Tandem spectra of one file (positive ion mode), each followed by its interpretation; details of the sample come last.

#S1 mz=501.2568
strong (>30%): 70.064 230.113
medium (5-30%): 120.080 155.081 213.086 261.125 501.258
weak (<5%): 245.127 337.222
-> Low-mass fragments fit 120.080 C8H10N+, 70.064 C4H8N+. Possible markers: 70.064 (proline immonium). tR 361 s.

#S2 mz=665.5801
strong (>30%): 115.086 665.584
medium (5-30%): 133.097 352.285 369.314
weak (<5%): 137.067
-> Ion C40H77N2O5+, likely [M+H]+ of C40H76N2O5; structure open. tR 1205 s.
Annotated peaks: m/z 665.584 C40H77N2O5+ (precursor) | m/z 133.097 C5H13N2O2+ | m/z 115.086 C5H11N2O+
Ranked candidates for C40H76N2O5 [M+H]+: CCCCCCC=CCCCCCCCC(=O)OC(CCCCCCCCCC)CCCCCCCC(=O)NC(CCCN)C(=O)O 11% | CCCCCCCCCCCCCC(CC(=O)NC(CCCN)C(=O)O)OC(=O)CCCCCCCCCC1CC1CCCCCC 6% | CCCCCCCCCC=CCCCCCCCC(=O)OC(CCCCCCCC)CCCCCCC(=O)NC(CCCN)C(=O)O 6% | CCCCCCCCC=CCCCC(CCCCCCCC(=O)NC(CCCN)C(=O)O)OC(=O)CCCCCCCCCCCC 5% | none of these 72%

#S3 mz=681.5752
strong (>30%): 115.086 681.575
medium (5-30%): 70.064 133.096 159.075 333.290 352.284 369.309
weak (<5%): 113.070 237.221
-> [M+H]+ of C40H76N2O6; a weak lead is CCCCCCCCCCCCCC(CC(=O)NC(CCCN)C(=O)O)OC(=O)CC(O)CCCCCCCC1CC1CCCCCC or something close to it. tR 1370 s.
Annotated peaks: m/z 681.575 C40H77N2O6+ (precursor) | m/z 352.284 C21H38NO3+ | m/z 333.290 C21H37N2O+ | m/z 237.221 C16H29O+ | m/z 159.075 C6H11N2O3+ | m/z 133.096 C5H13N2O2+ | m/z 115.086 C5H11N2O+ | m/z 70.064 C4H8N+
Ranked candidates for C40H76N2O6 [M+H]+: CCCCCCCCCCCCCC(CC(=O)NC(CCCN)C(=O)O)OC(=O)C(O)CCCCCCCCC1CC1CCCCCC 30% | CCCCCCCCCCCCCC(CC(=O)NC(CCCN)C(=O)O)OC(=O)CC(O)CCCCCCCC1CC1CCCCCC 30% | none of these 40%

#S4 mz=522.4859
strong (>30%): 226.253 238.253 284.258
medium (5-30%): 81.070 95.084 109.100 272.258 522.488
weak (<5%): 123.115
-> Tentative formulas, best first: C33H64NO3+ (score 0.84, explains 100%). The first would be C33H63NO3 as [M+H]+. If C33H64NO3+: fragment formulas: 284.258 C17H34NO2+, 272.258 C16H34NO2+, 238.253 C16H32N+, 226.253 C15H32N+, 109.100 C8H13+, 95.084 C7H11+, 81.070 C6H9+. tR 1263 s.

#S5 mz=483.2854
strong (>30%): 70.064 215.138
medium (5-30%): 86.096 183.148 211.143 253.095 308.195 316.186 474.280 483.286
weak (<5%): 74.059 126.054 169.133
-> Low-mass fragments fit 86.096 C5H12N+, 70.064 C4H8N+. Possible markers: 70.064 (proline immonium). Tentative formulas, best first: C28H39N2O5+ (score 0.12, explains 94%). tR 326 s.

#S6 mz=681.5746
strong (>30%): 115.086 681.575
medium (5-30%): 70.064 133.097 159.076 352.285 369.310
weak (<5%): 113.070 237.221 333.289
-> [M+H]+ of C40H76N2O6; a weak lead is CCCCCCCCCCCCCC(CC(=O)NC(CCCN)C(=O)O)OC(=O)CC(O)CCCCCCCC1CC1CCCCCC or something close to it. Likely class: Carboxylic acids and derivatives. tR 1336 s.
Annotated peaks: m/z 681.575 C40H77N2O6+ (precursor) | m/z 352.285 C21H38NO3+ | m/z 333.289 C21H37N2O+ | m/z 237.221 C16H29O+ | m/z 159.076 C6H11N2O3+ | m/z 133.097 C5H13N2O2+ | m/z 115.086 C5H11N2O+ | m/z 70.064 C4H8N+
Ranked candidates for C40H76N2O6 [M+H]+: CCCCCCCCCCCCCC(CC(=O)NC(CCCN)C(=O)O)OC(=O)C(O)CCCCCCCCC1CC1CCCCCC 30% | CCCCCCCCCCCCCC(CC(=O)NC(CCCN)C(=O)O)OC(=O)CC(O)CCCCCCCC1CC1CCCCCC 30% | none of these 40%

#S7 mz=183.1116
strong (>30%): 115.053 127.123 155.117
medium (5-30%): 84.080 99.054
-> Ion formula probably C9H15N2O2+. tR 185 s.
Annotated peaks: m/z 155.117 C8H15N2O+ (CO lost) | m/z 127.123 C7H15N2+ (C2O2 lost) | m/z 99.054 C4H7N2O+ (C5H8O lost) | m/z 84.080 C5H10N+ (C4H5NO2 lost)

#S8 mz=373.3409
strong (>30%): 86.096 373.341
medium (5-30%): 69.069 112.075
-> Ion C21H45N2O3+, likely [M+H]+ of C21H44N2O3; structure open. tR 616 s.
Annotated peaks: m/z 373.341 C21H45N2O3+ (precursor) | m/z 112.075 C6H10NO+ | m/z 86.096 C5H12N+ | m/z 69.069 C5H9+

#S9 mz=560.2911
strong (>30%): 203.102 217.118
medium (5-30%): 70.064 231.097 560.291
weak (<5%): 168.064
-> Ion formula probably C24H42N5O10+. Likely class: Polypeptides. tR 219 s.
Annotated peaks: m/z 560.291 C24H42N5O10+ (precursor) | m/z 231.097 C9H15N2O5+ | m/z 217.118 C9H17N2O4+ | m/z 203.102 C8H15N2O4+ | m/z 70.064 C4H8N+

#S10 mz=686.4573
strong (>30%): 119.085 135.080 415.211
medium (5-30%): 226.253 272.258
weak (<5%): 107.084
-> Tentative formulas, best first: C40H64NO8+ (score 0.10, explains 100%). tR 637 s.

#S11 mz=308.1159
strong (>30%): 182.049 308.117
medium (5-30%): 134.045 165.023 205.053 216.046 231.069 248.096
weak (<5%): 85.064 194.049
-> Ion C13H18N5O2S+, likely [M+H]+ of C13H17N5O2S; structure open. tR 404 s.
Annotated peaks: m/z 308.117 C13H18N5O2S+ (precursor) | m/z 248.096 C11H14N5S+ (C2H4O2 lost) | m/z 231.069 C11H11N4S+ (C2H7NO2 lost) | m/z 205.053 C9H9N4S+ (C4H9NO2 lost) | m/z 194.049 C7H8N5S+ (C6H10O2 lost) | m/z 182.049 C6H8N5S+ (C7H10O2 lost) | m/z 165.023 C6H5N4S+ (C7H13NO2 lost) | m/z 134.045 C5H4N5+ (C8H14O2S lost) | m/z 85.064 C5H9O+
Ranked candidates for C13H17N5O2S [M+H]+: CSc1nc(NCC=C(C)COC(C)=O)c2[nH]cnc2n1 (in silico) 17% | none of these 83%

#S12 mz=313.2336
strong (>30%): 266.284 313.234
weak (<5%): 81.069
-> Ion formula probably C18H33O4+. This ion alone may not settle the call. tR 694 s.

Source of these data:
Organism: Burkholderia multivorans
MS platform: impact II
Preparation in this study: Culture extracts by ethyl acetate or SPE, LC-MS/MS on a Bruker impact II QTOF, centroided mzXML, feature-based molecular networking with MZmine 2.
Sample metadata: extract: ethyl acetate; medium: LB; strain: ATCC17616; time: 48 h
Dataset: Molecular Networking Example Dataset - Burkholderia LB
